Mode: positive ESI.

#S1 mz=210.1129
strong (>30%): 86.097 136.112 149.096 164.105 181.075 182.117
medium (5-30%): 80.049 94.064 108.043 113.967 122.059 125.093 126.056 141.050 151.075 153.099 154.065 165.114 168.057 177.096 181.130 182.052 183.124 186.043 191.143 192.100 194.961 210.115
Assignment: Losses from the precursor: CO to 182.117, C2H2O3 to 136.112. Fragment formulas: 182.117 C10H16NO2+, 149.096 C10H13O+, 136.112 C9H14N+, 86.097 C5H12N+. C11H16NO3+; most likely C11H15NO3 as [M+H]+. No structure assigned. (p = 0.81). RT = 3.2 min

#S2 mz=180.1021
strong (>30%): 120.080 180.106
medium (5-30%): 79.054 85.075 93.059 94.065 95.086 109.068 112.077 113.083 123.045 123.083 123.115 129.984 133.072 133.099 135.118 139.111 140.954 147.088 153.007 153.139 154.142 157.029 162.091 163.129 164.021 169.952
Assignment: Losses from the precursor: C2H4O2 to 120.080. C10H14NO2+; most likely C10H13NO2 as [M+H]+. No structure assigned. RT = 3.3 min

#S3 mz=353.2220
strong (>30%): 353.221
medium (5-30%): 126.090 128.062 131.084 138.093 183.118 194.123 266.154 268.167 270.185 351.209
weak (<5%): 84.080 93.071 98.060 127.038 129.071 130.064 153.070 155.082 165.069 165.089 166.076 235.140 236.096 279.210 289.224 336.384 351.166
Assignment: Best ion formula, uncertain: C22H29N2O2+. A better scan would help confirm this. RT = 3.3 min

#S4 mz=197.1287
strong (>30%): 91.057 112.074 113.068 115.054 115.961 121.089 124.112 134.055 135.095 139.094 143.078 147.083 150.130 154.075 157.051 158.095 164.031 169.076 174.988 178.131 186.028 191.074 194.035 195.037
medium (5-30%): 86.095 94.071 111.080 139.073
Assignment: By mass alone: 124.112 C8H14N+. RT = 3.4 min

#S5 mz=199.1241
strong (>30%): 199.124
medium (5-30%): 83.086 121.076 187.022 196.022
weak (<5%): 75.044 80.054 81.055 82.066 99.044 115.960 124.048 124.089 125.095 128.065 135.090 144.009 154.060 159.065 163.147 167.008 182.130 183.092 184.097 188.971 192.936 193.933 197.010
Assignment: Best ion formula, uncertain: C13H15N2+. A better scan would help confirm this. RT = 3.4 min

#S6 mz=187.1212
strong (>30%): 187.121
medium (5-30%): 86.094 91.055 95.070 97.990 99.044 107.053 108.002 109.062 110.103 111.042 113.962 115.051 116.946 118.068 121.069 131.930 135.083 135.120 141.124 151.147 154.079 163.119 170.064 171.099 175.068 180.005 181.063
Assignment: Best ion formula, uncertain: C10H16N2Na+. Another ion of the same compound would help confirm this. RT = 3.4 min

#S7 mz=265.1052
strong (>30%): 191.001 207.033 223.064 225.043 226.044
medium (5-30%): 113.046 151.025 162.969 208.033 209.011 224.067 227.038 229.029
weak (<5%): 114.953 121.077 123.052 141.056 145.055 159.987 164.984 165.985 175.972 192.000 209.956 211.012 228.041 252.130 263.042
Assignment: Reads as siloxane background ion. (p = 0.95). RT = 3.5 min

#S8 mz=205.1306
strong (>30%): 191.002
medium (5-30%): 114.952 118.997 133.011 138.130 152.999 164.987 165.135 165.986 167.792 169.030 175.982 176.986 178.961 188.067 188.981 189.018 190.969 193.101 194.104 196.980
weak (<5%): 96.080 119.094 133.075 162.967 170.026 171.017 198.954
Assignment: Best ion formula, uncertain: C10H18N2NaO+. Another ion of the same compound would help confirm this. Much of the strong signal is not assigned to this ion. RT = 3.5 min

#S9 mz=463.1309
strong (>30%): 191.001 207.032 209.012 223.065 225.043 281.051 299.062
medium (5-30%): 149.045 167.055 205.020 208.036 224.065 226.043 227.019 227.048 248.990 265.021 266.999 268.980 282.052 283.029 285.010 297.083 300.064 301.064 355.067 356.074 371.093
Assignment: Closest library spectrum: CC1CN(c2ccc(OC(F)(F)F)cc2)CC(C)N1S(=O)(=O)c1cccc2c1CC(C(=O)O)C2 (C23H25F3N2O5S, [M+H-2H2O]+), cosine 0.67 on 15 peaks; too weak to name it. RT = 3.5 min

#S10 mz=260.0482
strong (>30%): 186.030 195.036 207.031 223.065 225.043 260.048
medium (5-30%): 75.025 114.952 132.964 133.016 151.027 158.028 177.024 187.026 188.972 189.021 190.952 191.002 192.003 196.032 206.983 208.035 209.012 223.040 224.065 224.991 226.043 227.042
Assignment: Reads as metal adduct ion. (p = 0.54). RT = 3.5 min

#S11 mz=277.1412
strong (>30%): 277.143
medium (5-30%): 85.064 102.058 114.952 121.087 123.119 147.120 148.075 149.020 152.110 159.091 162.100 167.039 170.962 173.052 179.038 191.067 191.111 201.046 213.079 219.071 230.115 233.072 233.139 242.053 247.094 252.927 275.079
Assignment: Best ion formula, uncertain: C14H22NaO4+. Another ion of the same compound would help confirm this. RT = 3.6 min

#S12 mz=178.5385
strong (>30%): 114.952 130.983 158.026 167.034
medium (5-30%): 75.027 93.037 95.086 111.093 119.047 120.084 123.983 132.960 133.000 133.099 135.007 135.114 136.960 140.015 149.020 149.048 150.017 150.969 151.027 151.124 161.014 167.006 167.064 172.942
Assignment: Unknown. RT = 3.6 min

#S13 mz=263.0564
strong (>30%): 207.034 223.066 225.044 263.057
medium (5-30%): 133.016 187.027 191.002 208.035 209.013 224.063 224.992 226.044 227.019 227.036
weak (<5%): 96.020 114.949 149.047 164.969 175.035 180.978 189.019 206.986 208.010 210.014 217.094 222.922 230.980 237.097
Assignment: Reads as siloxane background ion. (p = 0.95). RT = 3.6 min

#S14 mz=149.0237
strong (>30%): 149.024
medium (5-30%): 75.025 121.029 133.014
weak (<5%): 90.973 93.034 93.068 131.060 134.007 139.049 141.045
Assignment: Losses from the precursor: CO to 121.029. Peaks explained: 121.029 C7H5O2+, 93.034 C6H5O+. The ion is C8H5O3+. RT = 3.7 min

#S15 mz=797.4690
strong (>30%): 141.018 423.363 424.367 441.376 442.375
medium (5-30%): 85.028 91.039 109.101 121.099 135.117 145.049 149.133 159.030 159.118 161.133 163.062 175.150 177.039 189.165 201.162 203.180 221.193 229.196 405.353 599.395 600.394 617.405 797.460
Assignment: Losses from the precursor: C6H12O6 to 617.405. Main product ions: 441.376 C30H49O2+, 423.363 C30H47O+, 141.018 C6H5O4+. Tentatively Soyasaponin III, CC1(C)CC(O)C2(C)CCC3(C)C(=CCC4C5(C)CCC(OC6OC(C(=O)O)C(O)C(O)C6OC6OC(CO)C(O)C(O)C6O)C(C)(CO)C5CCC43C)C2C1 or a related isomer (C42H68O14, [M+H]+). Class: Prenol lipids. (p = 0.66). RT = 3.7 min.
Possible structures for C42H68O14 [M+H]+ (probability): Soyasaponin III, CC1(C)CC(O)C2(C)CCC3(C)C(=CCC4C5(C)CCC(OC6OC(C(=O)O)C(O)C(O)C6OC6OC(CO)C(O)C(O)C6O)C(C)(CO)C5CCC43C)C2C1 0.66 | CC1(C)CC2C3=CCC4C5(C)CCC(OC6OC(C(=O)O)C(O)C(O)C6OC6OC(CO)C(O)C(O)C6O)C(C)(CO)C5CCC4(C)C3(C)CCC2(C)CC1O 0.07 | something else 0.27

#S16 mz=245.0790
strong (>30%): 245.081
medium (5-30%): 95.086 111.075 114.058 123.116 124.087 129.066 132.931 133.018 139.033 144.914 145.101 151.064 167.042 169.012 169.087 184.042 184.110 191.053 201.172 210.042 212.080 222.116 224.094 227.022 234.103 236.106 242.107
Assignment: Losses from the precursor: H2O + NH3 to 210.042. By mass alone: 169.087 C9H13O3+, 145.101 C11H13+, 129.066 C5H9N2O2+, 95.086 C7H11+. RT = 3.8 min

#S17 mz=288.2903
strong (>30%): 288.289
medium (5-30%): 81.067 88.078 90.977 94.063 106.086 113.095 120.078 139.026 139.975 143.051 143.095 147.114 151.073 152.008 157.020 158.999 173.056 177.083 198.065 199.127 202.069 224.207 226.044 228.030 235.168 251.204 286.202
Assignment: Best ion formula, uncertain: C17H38NO2+. RT = 3.8 min

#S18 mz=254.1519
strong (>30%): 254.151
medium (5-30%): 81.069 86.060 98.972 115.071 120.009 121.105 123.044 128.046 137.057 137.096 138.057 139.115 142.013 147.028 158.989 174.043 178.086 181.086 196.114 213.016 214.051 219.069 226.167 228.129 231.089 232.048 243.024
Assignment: The ion is C15H21NNaO+. Another ion of the same compound would help confirm this. RT = 3.8 min

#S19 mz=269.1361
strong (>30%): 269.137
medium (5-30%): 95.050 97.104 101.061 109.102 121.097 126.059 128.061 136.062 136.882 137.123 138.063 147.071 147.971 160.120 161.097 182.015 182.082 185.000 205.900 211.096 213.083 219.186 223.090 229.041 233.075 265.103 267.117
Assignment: By mass alone: 121.097 C4H13N2O2+, 109.102 C8H13+, 101.061 C5H9O2+. RT = 3.9 min

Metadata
Sample origin: Eggerthella lenta
Acquired on: maXis
Preparation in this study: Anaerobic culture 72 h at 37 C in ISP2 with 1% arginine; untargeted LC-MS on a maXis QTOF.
This injection: setting: anaerobic, 37 C; medium: ISP2 with 1% arginine; time: 72 h; strain: 16A; method: maXis
Title: UCSF E lenta cultures of 30 isolates
Accession: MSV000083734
